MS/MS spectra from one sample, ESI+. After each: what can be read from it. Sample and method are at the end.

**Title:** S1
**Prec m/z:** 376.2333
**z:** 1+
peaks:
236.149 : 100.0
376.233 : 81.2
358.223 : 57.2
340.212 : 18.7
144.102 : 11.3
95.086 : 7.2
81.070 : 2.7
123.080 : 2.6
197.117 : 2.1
Tentatively the lipid LDGTS 8:1;O (C18H33NO7, [M+H]+). (p = 0.66). Elutes at 214 s.
Peak formulas, by exact mass: 95.086 C7H11+; 144.102 C7H14NO2+; 236.149 C10H22NO5+ (C8H12O2 lost); 340.212 C18H30NO5+ (2 H2O lost); 358.223 C18H32NO6+ (H2O lost); 376.233 precursor

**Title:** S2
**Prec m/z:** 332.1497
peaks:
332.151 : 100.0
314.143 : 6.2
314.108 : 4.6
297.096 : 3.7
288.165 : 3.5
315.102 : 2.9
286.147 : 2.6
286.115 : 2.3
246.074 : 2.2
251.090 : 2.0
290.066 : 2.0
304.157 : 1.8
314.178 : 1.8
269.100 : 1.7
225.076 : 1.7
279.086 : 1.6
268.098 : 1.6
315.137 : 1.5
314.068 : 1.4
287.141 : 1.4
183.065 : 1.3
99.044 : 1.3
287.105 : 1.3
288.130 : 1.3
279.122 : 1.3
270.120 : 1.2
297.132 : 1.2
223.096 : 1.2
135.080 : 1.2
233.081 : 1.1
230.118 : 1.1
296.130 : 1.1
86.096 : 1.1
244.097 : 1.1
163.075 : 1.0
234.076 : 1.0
Small ions: 99.044 C5H7O2+, 86.096 C5H12N+. Commonly read as 86.096 (leucine or isoleucine immonium), though other structures fit. Elutes at 194 s.

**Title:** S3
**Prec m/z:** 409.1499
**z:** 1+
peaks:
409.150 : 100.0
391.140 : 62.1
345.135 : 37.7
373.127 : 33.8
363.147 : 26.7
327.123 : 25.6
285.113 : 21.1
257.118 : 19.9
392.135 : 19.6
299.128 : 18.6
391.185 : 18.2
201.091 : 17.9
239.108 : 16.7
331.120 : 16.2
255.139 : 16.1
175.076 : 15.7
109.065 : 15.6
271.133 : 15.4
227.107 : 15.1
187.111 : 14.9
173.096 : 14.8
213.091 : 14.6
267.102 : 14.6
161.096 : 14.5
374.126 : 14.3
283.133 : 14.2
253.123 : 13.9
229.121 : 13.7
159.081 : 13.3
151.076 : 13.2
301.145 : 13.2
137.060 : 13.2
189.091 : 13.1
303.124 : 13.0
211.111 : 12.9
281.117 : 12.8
The ion is C20H25O9+. (p = 1.00). Elutes at 236 s.
Peak formulas, by exact mass: 109.065 C7H9O+; 137.060 C8H9O2+; 151.076 C9H11O2+; 159.081 C11H11O+; 161.096 C11H13O+; 173.096 C12H13O+; 175.076 C11H11O2+; 187.111 C13H15O+; 189.091 C12H13O2+; 201.091 C13H13O2+; 211.111 C15H15O+ (C5H10O8 lost); 213.091 C14H13O2+ (C6H12O7 lost); 227.107 C15H15O2+ (C5H10O7 lost); 229.121 C15H17O2+ (C5H8O7 lost); 253.123 C17H17O2+ (C3H8O7 lost); 255.139 C17H19O2+ (C3H6O7 lost); 257.118 C16H17O3+ (C4H8O6 lost); 267.102 C17H15O3+ (C3H10O6 lost); 271.133 C17H19O3+ (C3H6O6 lost); 281.117 C18H17O3+ (C2H8O6 lost); 283.133 C18H19O3+ (C2H6O6 lost); 299.128 C18H19O4+ (C2H6O5 lost); 327.123 C19H19O5+ (CH6O4 lost); 409.150 precursor

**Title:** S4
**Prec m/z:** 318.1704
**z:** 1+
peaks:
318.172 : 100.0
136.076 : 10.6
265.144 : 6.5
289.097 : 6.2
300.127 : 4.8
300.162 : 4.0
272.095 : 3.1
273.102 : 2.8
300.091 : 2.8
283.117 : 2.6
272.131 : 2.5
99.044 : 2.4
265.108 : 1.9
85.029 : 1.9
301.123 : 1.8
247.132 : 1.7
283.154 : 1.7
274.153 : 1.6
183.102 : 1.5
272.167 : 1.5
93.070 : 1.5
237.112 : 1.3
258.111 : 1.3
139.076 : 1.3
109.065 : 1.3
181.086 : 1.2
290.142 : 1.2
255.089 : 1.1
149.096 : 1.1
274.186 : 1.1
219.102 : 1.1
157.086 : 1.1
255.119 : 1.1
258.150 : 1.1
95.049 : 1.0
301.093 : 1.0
Best ion formula, uncertain: C18H24NO4+. Elutes at 220 s.

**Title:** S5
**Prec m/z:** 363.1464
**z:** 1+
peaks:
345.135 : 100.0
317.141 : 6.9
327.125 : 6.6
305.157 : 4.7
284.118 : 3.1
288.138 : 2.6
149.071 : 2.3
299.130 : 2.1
Ranked ion formulas (unconfirmed): C19H24ClN2O3+, score 0.35. Neutral losses: H2O to 345.135. Elutes at 204 s.

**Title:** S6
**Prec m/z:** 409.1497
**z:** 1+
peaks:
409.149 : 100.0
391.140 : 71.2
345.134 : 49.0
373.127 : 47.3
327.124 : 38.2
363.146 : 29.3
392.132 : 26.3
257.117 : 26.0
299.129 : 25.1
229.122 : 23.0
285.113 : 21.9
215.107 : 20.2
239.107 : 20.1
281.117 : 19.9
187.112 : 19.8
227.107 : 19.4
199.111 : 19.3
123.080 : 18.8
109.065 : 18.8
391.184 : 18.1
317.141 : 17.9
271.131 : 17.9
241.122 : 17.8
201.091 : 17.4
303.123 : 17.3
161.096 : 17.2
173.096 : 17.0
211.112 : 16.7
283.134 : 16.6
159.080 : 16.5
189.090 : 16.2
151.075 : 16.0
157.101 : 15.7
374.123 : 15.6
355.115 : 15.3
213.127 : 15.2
Likely formula C20H24O9 ([M+H]+, ion C20H25O9+). (p = 0.91). Elutes at 241 s.
Peak formulas, by exact mass: 109.065 C7H9O+; 151.075 C9H11O2+; 157.101 C12H13+; 159.080 C11H11O+; 161.096 C11H13O+; 173.096 C12H13O+; 187.112 C13H15O+; 189.090 C12H13O2+; 199.111 C14H15O+; 201.091 C13H13O2+; 211.112 C15H15O+ (C5H10O8 lost); 213.127 C15H17O+ (C5H8O8 lost); 215.107 C14H15O2+ (C6H10O7 lost); 227.107 C15H15O2+ (C5H10O7 lost); 229.122 C15H17O2+ (C5H8O7 lost); 239.107 C16H15O2+ (C4H10O7 lost); 241.122 C16H17O2+ (C4H8O7 lost); 257.117 C16H17O3+ (C4H8O6 lost); 281.117 C18H17O3+ (C2H8O6 lost); 283.134 C18H19O3+ (C2H6O6 lost); 299.129 C18H19O4+ (C2H6O5 lost); 303.123 C17H19O5+ (C3H6O4 lost); 327.124 C19H19O5+ (CH6O4 lost); 345.134 C19H21O6+ (CH2O2 + H2O lost); 373.127 C20H21O7+ (2 H2O lost); 409.149 precursor
Possible structures for C20H24O9 [M+H]+ (probability): CC1=CC(=O)C(O)C2(C)C1CC1OC(=O)C(O)C3(O)C(C)C4(O)C(=O)OCC13C42 0.07; CC1C(=O)OC2C(O)C34C5CC(C(C)(C)C)C36CC(=O)OC6OC4(C(=O)O5)C12O 0.04; something else 0.89

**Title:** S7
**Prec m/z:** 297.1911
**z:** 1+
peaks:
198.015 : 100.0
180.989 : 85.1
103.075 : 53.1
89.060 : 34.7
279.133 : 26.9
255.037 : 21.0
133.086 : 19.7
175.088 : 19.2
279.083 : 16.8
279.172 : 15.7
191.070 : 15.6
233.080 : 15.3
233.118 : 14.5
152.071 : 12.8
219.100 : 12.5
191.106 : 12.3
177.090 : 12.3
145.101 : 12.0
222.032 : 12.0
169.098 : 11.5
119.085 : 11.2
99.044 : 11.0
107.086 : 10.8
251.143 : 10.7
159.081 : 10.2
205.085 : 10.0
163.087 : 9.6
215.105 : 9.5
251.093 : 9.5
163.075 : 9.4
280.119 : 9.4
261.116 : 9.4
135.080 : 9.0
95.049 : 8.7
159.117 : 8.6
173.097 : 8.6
Small ions: 152.071 C8H10NO2+, 103.075 C5H11O2+, 95.049 C6H7O+, 89.060 C4H9O2+. Commonly read as 89.060 (polyethylene glycol unit), though other structures fit. Elutes at 222 s.

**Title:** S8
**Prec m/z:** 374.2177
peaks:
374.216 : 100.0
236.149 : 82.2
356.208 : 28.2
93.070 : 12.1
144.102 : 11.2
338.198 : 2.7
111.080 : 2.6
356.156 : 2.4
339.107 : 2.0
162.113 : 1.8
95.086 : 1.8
Tentatively the lipid LDGTS 8:2;O (C18H31NO7, [M+H]+). (p = 0.54). Elutes at 220 s.
Peak formulas, by exact mass: 93.070 C7H9+; 144.102 C7H14NO2+; 236.149 C10H22NO5+ (C8H10O2 lost); 356.208 C18H30NO6+ (H2O lost); 374.216 precursor

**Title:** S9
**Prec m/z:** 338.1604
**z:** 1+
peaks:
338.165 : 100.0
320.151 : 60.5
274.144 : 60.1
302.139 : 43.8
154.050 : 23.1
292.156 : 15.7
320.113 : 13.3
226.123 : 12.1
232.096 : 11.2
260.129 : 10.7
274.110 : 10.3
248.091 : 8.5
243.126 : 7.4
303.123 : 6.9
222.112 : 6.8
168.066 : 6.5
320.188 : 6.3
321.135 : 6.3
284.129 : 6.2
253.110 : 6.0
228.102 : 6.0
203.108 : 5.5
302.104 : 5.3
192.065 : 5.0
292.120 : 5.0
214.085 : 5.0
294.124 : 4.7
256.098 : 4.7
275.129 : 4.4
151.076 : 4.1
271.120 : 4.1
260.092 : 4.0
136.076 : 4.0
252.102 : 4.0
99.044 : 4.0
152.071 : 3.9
Neutral losses: H2O to 320.151, 2 H2O to 302.139, CH2O2 to 292.156, CH2O2 + H2O to 274.144. Small ions: 168.066 C8H10NO3+, 154.050 C7H8NO3+, 152.071 C8H10NO2+, 151.076 C9H11O2+, 136.076 C8H10NO+, 99.044 C5H7O2+. Elutes at 236 s.

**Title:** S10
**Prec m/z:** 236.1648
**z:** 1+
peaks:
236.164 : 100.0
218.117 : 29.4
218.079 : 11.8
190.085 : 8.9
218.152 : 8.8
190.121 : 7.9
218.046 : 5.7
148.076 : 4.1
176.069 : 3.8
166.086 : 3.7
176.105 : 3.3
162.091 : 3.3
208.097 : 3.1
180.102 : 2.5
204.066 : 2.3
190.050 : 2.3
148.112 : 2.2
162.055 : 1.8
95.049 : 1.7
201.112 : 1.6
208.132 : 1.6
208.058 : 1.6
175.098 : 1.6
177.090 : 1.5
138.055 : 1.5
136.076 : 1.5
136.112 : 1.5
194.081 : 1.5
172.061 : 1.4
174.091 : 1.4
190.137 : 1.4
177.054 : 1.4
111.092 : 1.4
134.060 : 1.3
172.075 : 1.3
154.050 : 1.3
Best ion formula, uncertain: C14H22NO2+. Elutes at 218 s.

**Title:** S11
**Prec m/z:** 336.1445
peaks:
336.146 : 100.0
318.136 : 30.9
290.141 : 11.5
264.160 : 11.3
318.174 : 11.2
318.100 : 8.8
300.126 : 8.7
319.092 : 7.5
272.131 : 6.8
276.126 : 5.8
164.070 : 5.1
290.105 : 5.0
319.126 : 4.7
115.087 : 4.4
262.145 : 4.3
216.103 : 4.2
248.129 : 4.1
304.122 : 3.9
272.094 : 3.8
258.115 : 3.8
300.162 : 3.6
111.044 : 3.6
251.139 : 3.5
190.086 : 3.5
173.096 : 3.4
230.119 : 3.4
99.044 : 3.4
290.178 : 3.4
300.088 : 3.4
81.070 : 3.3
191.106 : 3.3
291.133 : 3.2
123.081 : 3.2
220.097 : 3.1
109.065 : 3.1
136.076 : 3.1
Best ion formula, uncertain: C17H22NO6+. The call may need more than this one scan. Elutes at 232 s.

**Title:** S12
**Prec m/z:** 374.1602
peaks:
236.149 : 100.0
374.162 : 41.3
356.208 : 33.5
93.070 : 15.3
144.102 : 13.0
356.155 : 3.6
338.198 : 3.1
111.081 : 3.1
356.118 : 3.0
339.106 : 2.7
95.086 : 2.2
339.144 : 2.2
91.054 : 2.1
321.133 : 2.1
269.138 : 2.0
Best ion formula, uncertain: C20H24NO6+. This scan alone may not settle the call. Elutes at 219 s.

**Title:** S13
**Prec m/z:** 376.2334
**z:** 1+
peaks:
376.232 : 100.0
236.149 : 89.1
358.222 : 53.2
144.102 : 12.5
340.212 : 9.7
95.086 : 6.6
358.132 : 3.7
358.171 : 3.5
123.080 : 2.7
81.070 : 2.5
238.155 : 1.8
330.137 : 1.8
Tentatively the lipid LDGTS 8:1;O (C18H33NO7, [M+H]+). (p = 0.66). Elutes at 221 s.
Peak formulas, by exact mass: 95.086 C7H11+; 144.102 C7H14NO2+; 236.149 C10H22NO5+ (C8H12O2 lost); 340.212 C18H30NO5+ (2 H2O lost); 358.222 C18H32NO6+ (H2O lost); 376.232 precursor

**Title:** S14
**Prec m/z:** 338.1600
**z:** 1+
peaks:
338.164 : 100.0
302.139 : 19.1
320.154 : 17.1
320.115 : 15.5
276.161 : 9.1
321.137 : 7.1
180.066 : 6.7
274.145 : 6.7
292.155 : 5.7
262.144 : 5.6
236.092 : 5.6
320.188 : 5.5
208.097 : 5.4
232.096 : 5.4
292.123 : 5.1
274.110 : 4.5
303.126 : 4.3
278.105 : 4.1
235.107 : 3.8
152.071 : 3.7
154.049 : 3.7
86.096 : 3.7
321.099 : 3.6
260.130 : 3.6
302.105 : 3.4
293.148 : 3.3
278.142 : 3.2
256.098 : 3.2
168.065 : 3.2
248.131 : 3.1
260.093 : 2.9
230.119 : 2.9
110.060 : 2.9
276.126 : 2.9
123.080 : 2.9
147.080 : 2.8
Neutral losses: 2 H2O to 302.139, CH2O2 to 292.155. Small ions: 168.065 C8H10NO3+, 154.049 C7H8NO3+, 152.071 C8H10NO2+, 110.060 C6H8NO+, 86.096 C5H12N+. Commonly read as 86.096 (leucine or isoleucine immonium), though other structures fit. Elutes at 206 s.

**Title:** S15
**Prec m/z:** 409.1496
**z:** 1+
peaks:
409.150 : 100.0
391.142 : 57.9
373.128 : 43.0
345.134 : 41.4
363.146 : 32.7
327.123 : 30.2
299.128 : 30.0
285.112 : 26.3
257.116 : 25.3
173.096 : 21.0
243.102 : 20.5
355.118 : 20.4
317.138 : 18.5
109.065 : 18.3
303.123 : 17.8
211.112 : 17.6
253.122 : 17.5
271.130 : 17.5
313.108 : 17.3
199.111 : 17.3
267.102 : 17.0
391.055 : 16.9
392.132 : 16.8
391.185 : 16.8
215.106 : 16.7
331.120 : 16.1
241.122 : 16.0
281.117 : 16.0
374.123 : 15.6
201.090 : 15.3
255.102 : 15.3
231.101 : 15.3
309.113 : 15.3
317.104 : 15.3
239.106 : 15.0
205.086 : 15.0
The ion is C20H25O9+. (p = 1.00). Elutes at 225 s.
Peak formulas, by exact mass: 109.065 C7H9O+; 173.096 C12H13O+; 199.111 C14H15O+; 201.090 C13H13O2+; 205.086 C12H13O3+; 211.112 C15H15O+ (C5H10O8 lost); 215.106 C14H15O2+ (C6H10O7 lost); 231.101 C14H15O3+ (C6H10O6 lost); 239.106 C16H15O2+ (C4H10O7 lost); 241.122 C16H17O2+ (C4H8O7 lost); 243.102 C15H15O3+ (C5H10O6 lost); 253.122 C17H17O2+ (C3H8O7 lost); 255.102 C16H15O3+ (C4H10O6 lost); 267.102 C17H15O3+ (C3H10O6 lost); 281.117 C18H17O3+ (C2H8O6 lost); 285.112 C17H17O4+ (C3H8O5 lost); 299.128 C18H19O4+ (C2H6O5 lost); 303.123 C17H19O5+ (C3H6O4 lost); 309.113 C19H17O4+ (CH8O5 lost); 317.138 C18H21O5+ (C2H4O4 lost); 327.123 C19H19O5+ (CH6O4 lost); 355.118 C20H19O6+ (3 H2O lost); 373.128 C20H21O7+ (2 H2O lost); 409.150 precursor

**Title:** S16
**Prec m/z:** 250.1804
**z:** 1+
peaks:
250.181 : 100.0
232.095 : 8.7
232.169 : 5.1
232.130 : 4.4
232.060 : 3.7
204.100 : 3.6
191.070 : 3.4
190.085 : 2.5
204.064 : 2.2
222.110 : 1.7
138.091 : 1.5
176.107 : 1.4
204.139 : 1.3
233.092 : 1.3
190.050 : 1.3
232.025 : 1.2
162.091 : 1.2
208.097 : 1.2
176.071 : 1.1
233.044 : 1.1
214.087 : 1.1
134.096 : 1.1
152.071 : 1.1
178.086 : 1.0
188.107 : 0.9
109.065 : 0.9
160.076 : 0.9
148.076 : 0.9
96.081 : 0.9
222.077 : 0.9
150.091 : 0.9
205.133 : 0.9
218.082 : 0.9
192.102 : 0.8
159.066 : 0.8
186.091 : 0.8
Best ion formula, uncertain: C15H24NO2+. Elutes at 219 s.

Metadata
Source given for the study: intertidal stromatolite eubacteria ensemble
Instrument: Q Exactive
Preparation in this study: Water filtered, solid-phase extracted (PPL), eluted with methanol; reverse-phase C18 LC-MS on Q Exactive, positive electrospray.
Site: S5
Extract: methanol (100%)
Setting: stromatolite barrage pool
Material: pool water (dissolved organic matter)
Method: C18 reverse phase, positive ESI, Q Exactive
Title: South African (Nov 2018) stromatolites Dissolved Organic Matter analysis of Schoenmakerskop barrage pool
